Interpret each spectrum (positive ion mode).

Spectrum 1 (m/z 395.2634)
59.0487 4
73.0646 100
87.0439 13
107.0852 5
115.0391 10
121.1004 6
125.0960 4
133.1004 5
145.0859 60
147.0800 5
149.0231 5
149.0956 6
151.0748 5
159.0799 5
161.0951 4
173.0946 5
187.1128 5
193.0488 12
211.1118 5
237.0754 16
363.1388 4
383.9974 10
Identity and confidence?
Ion formula probably C19H39O8+. It comes off at 12.6 min.
Peaks: 211.1118 = C15H15O+ | 161.0951 = C11H13O+ | 159.0799 = C11H11O+ | 151.0748 = C9H11O2+ | 149.0956 = C10H13O+ | 149.0231 = C8H5O3+ | 147.0800 = C10H11O+ | 145.0859 = C7H13O3+ | 133.1004 = C10H13+ | 125.0960 = C8H13O+ | 121.1004 = C9H13+ | 115.0391 = C5H7O3+ | 107.0852 = C8H11+ | 87.0439 = C4H7O2+ | 73.0646 = C4H9O+ | 59.0487 = C3H7O+

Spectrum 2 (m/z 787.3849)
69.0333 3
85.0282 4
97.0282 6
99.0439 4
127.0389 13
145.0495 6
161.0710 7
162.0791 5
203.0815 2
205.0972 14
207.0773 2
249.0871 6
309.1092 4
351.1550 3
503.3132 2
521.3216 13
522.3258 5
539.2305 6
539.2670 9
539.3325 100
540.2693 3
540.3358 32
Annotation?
Fragments with one fitting formula: 145.0495 C6H9O4+, 127.0389 C6H7O3+, 97.0282 C5H5O2+. No confident formula. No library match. It comes off at 12.7 min.

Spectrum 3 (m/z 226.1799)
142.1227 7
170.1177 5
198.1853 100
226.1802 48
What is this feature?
Tentatively 5-(dibutylamino)-5-oxopentanoic acid, CCCCN(CCCC)C(=O)CCCC(=O)O or a related isomer (C13H25NO3, [M+H-H2O]+). Likely class: Fatty Acyls. It comes off at 12.7 min.
Structure candidates for C13H25NO3 [M+H-H2O]+, most likely first: 5-(dibutylamino)-5-oxopentanoic acid, CCCCN(CCCC)C(=O)CCCC(=O)O, p=0.36 | 5-[bis(2-methylpropyl)amino]-5-oxopentanoic acid, CC(C)CN(CC(C)C)C(=O)CCCC(=O)O, p=0.06 | something else, p=0.58
Peaks: 226.1802 = precursor | 198.1853 = C12H24NO+ | 170.1177 = C9H16NO2+ | 142.1227 = C8H16NO+

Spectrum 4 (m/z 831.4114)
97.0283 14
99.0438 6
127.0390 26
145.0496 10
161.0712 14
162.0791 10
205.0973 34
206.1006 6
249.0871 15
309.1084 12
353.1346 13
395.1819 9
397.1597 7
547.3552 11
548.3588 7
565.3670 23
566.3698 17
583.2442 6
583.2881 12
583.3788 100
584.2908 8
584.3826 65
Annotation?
Fragments with one fitting formula: 145.0496 C6H9O4+, 127.0390 C6H7O3+, 99.0438 C5H7O2+, 97.0283 C5H5O2+. No confident formula. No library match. It comes off at 12.7 min.

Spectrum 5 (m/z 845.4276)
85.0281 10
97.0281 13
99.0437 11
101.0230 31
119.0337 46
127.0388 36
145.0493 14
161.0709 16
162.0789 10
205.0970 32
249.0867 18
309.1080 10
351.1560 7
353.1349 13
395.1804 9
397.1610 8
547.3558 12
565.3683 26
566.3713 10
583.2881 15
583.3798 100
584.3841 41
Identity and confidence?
Fragments with one fitting formula: 145.0493 C6H9O4+, 127.0388 C6H7O3+, 119.0337 C4H7O4+, 101.0230 C4H5O3+, 99.0437 C5H7O2+, 97.0281 C5H5O2+, 85.0281 C4H5O2+. No confident formula. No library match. It comes off at 12.8 min.

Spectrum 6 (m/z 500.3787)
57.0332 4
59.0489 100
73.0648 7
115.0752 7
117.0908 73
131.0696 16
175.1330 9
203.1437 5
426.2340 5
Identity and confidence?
[M+NH4]+ of C24H50O9, probably PPG (8), CC(O)COC(C)COC(C)COC(C)COC(C)COC(C)COC(C)COC(C)CO. Likely class: Organooxygen compounds. It comes off at 12.8 min.
Structure candidates for C24H50O9 [M+NH4]+, most likely first: PPG (8), CC(O)COC(C)COC(C)COC(C)COC(C)COC(C)COC(C)COC(C)CO, p=0.71 | CC(O)COC(C)COC(C)COC(C)COCC(C)OCC(C)OCC(C)OCC(C)O, p=0.06 | something else, p=0.23
Peaks: 203.1437 = C14H19O+ | 175.1330 = C9H19O3+ | 131.0696 = C6H11O3+ | 117.0908 = C6H13O2+ | 115.0752 = C6H11O2+ | 73.0648 = C4H9O+ | 59.0489 = C3H7O+ | 57.0332 = C3H5O+

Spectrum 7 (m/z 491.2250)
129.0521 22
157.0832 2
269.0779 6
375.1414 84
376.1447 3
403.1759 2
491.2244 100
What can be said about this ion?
Ion formula probably C24H36NaO9+. It comes off at 12.8 min.
Peaks: 491.2244 = precursor | 375.1414 = C18H24NaO7+ | 269.0779 = C14H14NaO4+ | 129.0521 = C4H10NaO3+

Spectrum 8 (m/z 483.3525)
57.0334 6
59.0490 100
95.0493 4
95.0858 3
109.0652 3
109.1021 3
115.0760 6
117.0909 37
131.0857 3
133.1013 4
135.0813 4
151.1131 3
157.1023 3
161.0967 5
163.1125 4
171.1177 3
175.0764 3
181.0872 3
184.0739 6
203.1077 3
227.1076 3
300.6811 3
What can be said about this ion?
[M+H]+ of C24H50O9, probably PPG (8), CC(O)COC(C)COC(C)COC(C)COC(C)COC(C)COC(C)COC(C)CO. Likely class: Organooxygen compounds. It comes off at 12.8 min.
Structure candidates for C24H50O9 [M+H]+, most likely first: PPG (8), CC(O)COC(C)COC(C)COC(C)COC(C)COC(C)COC(C)COC(C)CO, p=0.82 | something else, p=0.18
Peaks: 161.0967 = C11H13O+ | 133.1013 = C10H13+ | 117.0909 = C6H13O2+ | 115.0760 = C6H11O2+ | 95.0493 = C6H7O+ | 59.0490 = C3H7O+ | 57.0334 = C3H5O+

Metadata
Source given for the study: environmental samples
Instrument: Q Exactive
Preparation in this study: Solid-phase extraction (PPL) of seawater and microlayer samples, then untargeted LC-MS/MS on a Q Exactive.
Extract: solid-phase extraction (PPL)
Material: total organic matter
Setting: seaspray mesocosm
Study: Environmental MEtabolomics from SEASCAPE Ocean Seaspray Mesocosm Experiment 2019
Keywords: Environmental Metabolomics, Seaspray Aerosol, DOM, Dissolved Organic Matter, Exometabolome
